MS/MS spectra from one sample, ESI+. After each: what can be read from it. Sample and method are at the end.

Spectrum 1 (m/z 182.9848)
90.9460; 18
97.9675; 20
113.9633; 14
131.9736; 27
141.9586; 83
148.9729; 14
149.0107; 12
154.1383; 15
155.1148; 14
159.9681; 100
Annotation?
Likely inorganic or metal-containing ion. This scan alone may not settle the call. Confidence 0.78. It comes off at 63 s.

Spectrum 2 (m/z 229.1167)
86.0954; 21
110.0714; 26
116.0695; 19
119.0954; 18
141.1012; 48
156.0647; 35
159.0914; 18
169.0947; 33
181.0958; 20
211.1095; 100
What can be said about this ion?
Ion formula probably C10H17N2O4+. This scan alone may not settle the call. It comes off at 64 s.

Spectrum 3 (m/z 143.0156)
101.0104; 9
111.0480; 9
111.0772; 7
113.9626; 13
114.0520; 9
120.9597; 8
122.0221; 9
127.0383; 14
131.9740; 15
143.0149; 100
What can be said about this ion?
Ion formula probably C6H7O2S+. This scan alone may not settle the call. It comes off at 67 s.

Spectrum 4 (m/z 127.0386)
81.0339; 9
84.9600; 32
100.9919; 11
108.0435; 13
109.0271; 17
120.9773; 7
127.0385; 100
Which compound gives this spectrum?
Ion formula probably C6H7O3+. It comes off at 68 s.

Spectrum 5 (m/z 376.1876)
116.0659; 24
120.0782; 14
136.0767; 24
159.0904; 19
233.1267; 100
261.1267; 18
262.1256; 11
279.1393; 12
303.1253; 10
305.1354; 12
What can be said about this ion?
Tentatively Pro-Tyr-Pro, O=C(NC(Cc1ccc(O)cc1)C(=O)N1CCCC1C(=O)O)C1CCCN1 or a related isomer (C19H25N3O5, [M+H]+). This scan alone may not settle the call. Confidence 0.55. It comes off at 69 s.
Chance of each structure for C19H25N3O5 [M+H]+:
Pro-Tyr-Pro, O=C(NC(Cc1ccc(O)cc1)C(=O)N1CCCC1C(=O)O)C1CCCN1 (0.55)
Tyr-Pro-Pro, NC(Cc1ccc(O)cc1)C(=O)N1CCCC1C(=O)N1CCCC1C(=O)O (0.03)
something else (0.42)
Fragment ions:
261.1267: C17H15N3+•
233.1267: C13H17N2O2+
159.0904: C10H11N2+

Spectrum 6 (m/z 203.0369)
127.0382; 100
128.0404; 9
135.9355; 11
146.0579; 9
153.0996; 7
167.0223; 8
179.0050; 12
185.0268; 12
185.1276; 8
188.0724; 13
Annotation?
Losses from the precursor: H2O to 185.0268. Tentative formulas, best first: C8H11O4S+ (35% of fragment height). It comes off at 70 s.

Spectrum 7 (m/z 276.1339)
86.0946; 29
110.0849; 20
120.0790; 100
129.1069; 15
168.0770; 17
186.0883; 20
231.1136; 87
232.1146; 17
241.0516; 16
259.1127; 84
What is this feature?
Ion formula probably C14H18N3O3+. This scan alone may not settle the call. It comes off at 71 s.

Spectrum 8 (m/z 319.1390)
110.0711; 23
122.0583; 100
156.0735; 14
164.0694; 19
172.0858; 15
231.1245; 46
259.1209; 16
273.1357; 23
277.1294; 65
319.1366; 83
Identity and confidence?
C15H19N4O4+; most likely C15H18N4O4 as [M+H]+. No structure assigned. Confidence 0.87. It comes off at 73 s.
Chance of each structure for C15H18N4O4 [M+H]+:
CC(=O)c1cccn1CCC(=O)NC(Cc1cnc[nH]1)C(=O)O (in silico) (0.17)
something else (0.83)
Fragment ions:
319.1366: C15H19N4O4+ (precursor)
277.1294: C13H17N4O3+ (loss of C2H2O)
273.1357: C14H17N4O2+ (loss of CH2O2)
231.1245: C12H15N4O+ (loss of C3H4O3)
172.0858: C10H10N3+
164.0694: C9H10NO2+
110.0711: C5H8N3+

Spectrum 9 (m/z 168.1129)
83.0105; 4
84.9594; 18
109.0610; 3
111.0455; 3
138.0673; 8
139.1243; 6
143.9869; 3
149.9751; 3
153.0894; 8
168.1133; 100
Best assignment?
The ion is C8H14N3O+. This scan alone may not settle the call. It comes off at 74 s.

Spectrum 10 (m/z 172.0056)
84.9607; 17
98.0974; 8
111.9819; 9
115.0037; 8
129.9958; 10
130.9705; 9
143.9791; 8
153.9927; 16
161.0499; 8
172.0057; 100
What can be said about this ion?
The ion is C6H6NO3S+. This scan alone may not settle the call. It comes off at 77 s.

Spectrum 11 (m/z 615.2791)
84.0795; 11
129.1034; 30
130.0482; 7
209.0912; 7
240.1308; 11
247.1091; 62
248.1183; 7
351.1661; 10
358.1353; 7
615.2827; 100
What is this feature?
C26H43N6O9S+; most likely C26H42N6O9S as [M+H]+. No structure assigned. This scan alone may not settle the call. Confidence 0.83. It comes off at 81 s.
Fragment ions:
615.2827: C26H43N6O9S+ (precursor)
209.0912: C10H13N2O3+
84.0795: C5H10N+

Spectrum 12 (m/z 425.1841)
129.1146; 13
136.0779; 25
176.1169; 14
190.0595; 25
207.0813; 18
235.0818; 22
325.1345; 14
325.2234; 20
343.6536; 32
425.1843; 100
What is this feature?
No annotation. It comes off at 82 s.

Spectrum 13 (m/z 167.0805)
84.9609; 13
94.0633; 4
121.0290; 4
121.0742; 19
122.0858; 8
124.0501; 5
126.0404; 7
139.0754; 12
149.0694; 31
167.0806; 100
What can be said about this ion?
Ion formula probably C8H11N2O2+. This scan alone may not settle the call. It comes off at 83 s.

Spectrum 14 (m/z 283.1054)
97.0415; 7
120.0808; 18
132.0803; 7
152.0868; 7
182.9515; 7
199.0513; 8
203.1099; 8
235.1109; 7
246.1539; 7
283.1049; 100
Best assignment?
The ion is C14H16N2NaO3+. Another ion of the same compound would help confirm this. It comes off at 86 s.

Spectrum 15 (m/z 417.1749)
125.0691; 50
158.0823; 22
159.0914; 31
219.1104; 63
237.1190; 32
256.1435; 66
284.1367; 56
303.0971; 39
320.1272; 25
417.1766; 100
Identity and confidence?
Likely O=C(O)CC(NC(=O)C(Cc1c[nH]c2ccccc12)NC(=O)C1CCCN1)C(=O)O or a close isomer (C20H24N4O6, [M+H]+). This scan alone may not settle the call. Confidence 0.72. It comes off at 90 s.
Chance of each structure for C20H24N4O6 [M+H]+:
O=C(O)CC(NC(=O)C(Cc1c[nH]c2ccccc12)NC(=O)C1CCCN1)C(=O)O (0.72)
something else (0.28)
Fragment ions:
417.1766: C20H25N4O6+ (precursor)
320.1272: C18H16N4O2+•
303.0971: C15H15N2O5+
284.1367: C16H18N3O2+
256.1435: C15H18N3O+
237.1190: C7H17N4O5+
159.0914: C10H11N2+
158.0823: C10H10N2+•

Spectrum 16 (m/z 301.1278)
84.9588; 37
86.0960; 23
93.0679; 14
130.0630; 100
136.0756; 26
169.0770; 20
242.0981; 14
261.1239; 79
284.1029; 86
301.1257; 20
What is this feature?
Ion formula probably C15H17N4O3+. This scan alone may not settle the call. Confidence 0.75. It comes off at 90 s.
Fragment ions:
301.1257: C15H17N4O3+ (precursor)
284.1029: C15H14N3O3+ (loss of NH3)
261.1239: C14H17N2O3+ (loss of CN2)
136.0756: C8H10NO+
86.0960: C5H12N+

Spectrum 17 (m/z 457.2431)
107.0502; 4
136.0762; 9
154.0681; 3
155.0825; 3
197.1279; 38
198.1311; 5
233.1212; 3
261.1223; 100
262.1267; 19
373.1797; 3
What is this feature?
Tentatively Mabetailiamide, CC(C)C1NC(=O)C2CCCN2C(=O)C(Cc2ccc(O)cc2)NC(=O)C2CCCN2C1=O or a related isomer (C24H32N4O5, [M+H]+). Confidence 0.58. It comes off at 92 s.
Chance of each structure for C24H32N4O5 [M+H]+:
Mabetailiamide, CC(C)C1NC(=O)C2CCCN2C(=O)C(Cc2ccc(O)cc2)NC(=O)C2CCCN2C1=O (0.58)
something else (0.42)
Fragment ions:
261.1223: C14H17N2O3+
197.1279: C10H17N2O2+
136.0762: C8H10NO+

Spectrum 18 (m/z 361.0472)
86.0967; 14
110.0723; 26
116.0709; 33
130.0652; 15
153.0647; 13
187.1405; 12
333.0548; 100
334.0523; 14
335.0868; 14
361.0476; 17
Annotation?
By mass alone: 130.0652 C9H8N+, 116.0709 C5H10NO2+, 86.0967 C5H12N+. It comes off at 92 s.

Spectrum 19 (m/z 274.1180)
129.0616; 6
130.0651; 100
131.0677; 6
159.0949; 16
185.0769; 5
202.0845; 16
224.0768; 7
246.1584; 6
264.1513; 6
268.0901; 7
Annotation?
Ion formula probably C14H16N3O3+. Confidence 0.58. It comes off at 92 s.
Fragment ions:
202.0845: C12H12NO2+ (loss of C2H4N2O)
130.0651: C9H8N+

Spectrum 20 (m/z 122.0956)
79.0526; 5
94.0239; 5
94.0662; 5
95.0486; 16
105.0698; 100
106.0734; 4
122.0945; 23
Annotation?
The ion is C8H12N+. This scan alone may not settle the call. Confidence 0.94. It comes off at 94 s.
Fragment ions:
105.0698: C8H9+ (loss of NH3)

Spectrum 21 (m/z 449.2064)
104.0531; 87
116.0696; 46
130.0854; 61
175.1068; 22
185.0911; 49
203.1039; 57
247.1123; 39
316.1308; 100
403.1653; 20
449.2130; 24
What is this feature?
Ion formula probably C18H33N4O7S+. Confidence 0.58. It comes off at 95 s.
Chance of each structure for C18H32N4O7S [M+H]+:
CSCCC(NC(=O)C(NC(=O)C(N)C(C)O)C(C)O)C(=O)N1CCCC1C(=O)O (0.38)
something else (0.62)
Fragment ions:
403.1653: C16H27N4O6S+ (loss of C2H6O)
316.1308: C13H22N3O4S+
247.1123: C10H19N2O3S+
203.1039: C11H13N3O+•
185.0911: C8H13N2O3+
175.1068: C7H15N2O3+
130.0854: C6H12NO2+
116.0696: C5H10NO2+
104.0531: C4H10NS+

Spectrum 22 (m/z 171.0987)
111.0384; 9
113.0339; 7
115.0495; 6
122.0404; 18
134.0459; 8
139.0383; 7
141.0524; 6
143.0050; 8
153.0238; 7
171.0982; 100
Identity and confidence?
By mass alone: 115.0495 C4H7N2O2+, 113.0339 C4H5N2O2+. It comes off at 96 s.

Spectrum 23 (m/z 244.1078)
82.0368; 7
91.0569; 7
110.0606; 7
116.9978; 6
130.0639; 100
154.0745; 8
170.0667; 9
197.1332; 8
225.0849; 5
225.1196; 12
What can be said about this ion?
C13H14N3O2+; most likely C13H13N3O2 as [M+H]+. No structure assigned. Confidence 0.84. It comes off at 100 s.
Fragment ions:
130.0639: C9H8N+
110.0606: C6H8NO+

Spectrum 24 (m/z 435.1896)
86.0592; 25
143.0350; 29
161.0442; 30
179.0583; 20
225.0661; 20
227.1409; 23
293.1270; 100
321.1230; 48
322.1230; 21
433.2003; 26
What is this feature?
By mass alone: 86.0592 C4H8NO+. It comes off at 101 s.

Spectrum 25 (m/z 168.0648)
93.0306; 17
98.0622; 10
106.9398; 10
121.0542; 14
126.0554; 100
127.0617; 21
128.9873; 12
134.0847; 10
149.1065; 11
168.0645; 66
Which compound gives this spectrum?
C8H10NO3+; most likely C8H9NO3 as [M+H]+. No structure assigned. It comes off at 107 s.

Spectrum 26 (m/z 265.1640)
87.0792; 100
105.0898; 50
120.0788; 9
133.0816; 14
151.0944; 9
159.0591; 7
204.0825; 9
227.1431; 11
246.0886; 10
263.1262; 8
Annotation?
Ion formula probably C12H25O6+. Confidence 0.69. It comes off at 108 s.
Chance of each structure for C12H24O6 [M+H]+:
18-Crown-6, C1COCCOCCOCCOCCOCCO1 (0.10)
2-ethoxy-2-(4-methoxybutoxy)-2-propoxyacetic acid, CCCOC(OCC)(OCCCCOC)C(=O)O (0.03)
something else (0.87)
Fragment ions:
105.0898: C5H13O2+
87.0792: C5H11O+

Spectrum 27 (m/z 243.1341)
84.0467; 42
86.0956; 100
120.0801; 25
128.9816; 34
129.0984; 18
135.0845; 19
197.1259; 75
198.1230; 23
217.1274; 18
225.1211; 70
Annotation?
The ion is C11H19N2O4+. It comes off at 110 s.

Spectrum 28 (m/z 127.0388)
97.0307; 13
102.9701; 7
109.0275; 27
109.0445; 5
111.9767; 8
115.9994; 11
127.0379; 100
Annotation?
The ion is C6H7O3+. It comes off at 110 s.

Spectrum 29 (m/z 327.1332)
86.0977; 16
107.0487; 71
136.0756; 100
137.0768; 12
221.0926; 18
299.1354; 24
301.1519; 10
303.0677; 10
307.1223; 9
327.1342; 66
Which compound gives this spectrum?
C18H19N2O4+; most likely C18H18N2O4 as [M+H]+. No structure assigned. Confidence 0.87. It comes off at 112 s.
Chance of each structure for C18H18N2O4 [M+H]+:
O=C1NC(Cc2ccc(O)cc2)C(=O)NC1Cc1ccc(O)cc1 (0.49)
something else (0.51)
Fragment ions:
327.1342: C18H19N2O4+ (precursor)
221.0926: C11H13N2O3+
136.0756: C8H10NO+
107.0487: C7H7O+

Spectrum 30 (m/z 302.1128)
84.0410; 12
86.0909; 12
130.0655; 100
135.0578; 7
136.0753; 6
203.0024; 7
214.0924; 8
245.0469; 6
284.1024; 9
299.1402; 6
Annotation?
Ion formula probably C15H16N3O4+. Confidence 0.63. It comes off at 114 s.
Fragment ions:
284.1024: C15H14N3O3+ (loss of H2O)
136.0753: C8H10NO+
130.0655: C9H8N+

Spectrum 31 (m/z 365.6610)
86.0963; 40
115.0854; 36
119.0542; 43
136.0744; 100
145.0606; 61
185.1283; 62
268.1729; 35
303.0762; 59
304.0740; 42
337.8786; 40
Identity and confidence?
By mass alone: 115.0854 C5H11N2O+, 86.0963 C5H12N+. Often a marker: 86.0963 (leucine or isoleucine immonium); isomers are possible. It comes off at 116 s.

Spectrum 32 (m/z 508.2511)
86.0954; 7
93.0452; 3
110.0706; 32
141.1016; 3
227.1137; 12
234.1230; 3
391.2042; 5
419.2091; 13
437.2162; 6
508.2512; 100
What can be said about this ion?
C22H34N7O7+; most likely C22H33N7O7 as [M+H]+. No structure assigned. Confidence 0.83. It comes off at 119 s.
Chance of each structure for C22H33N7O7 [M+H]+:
CC(C)CC(NC(=O)CNC(=O)C1CCC(=O)N1)C(=O)NC(Cc1cnc[nH]1)C(=O)NC(C)C(=O)O (in silico) (0.12)
CCC(C)C(NC(=O)CNC(=O)C1CCC(=O)N1)C(=O)NC(Cc1cnc[nH]1)C(=O)NC(C)C(=O)O (in silico) (0.07)
something else (0.81)
Fragment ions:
508.2512: C22H34N7O7+ (precursor)
419.2091: C15H29N7O7+•
391.2042: C15H29N5O7+•
234.1230: C12H16N3O2+
227.1137: C9H15N4O3+
141.1016: C7H13N2O+
110.0706: C5H8N3+
93.0452: C5H5N2+
86.0954: C5H12N+

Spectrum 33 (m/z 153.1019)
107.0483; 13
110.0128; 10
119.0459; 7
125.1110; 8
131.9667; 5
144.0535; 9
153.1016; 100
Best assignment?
C8H13N2O+; most likely C8H12N2O as [M+H]+. No structure assigned. It comes off at 119 s.

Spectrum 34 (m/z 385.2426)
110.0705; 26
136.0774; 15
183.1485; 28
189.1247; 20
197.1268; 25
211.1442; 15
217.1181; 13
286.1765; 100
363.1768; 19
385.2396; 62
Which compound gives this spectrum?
No confident match or formula. It comes off at 123 s.

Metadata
Organism listed for the study: Homo sapiens
Acquired on: maXis
Setting: anaerobic
Extract: SPE, 100% methanol elution
Strain: Propionibacterium acnes HL030PA2
Medium: reinforced clostridial medium
Method: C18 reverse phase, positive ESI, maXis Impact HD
Material: culture supernatant
Dataset: HMP cultures full set
MassIVE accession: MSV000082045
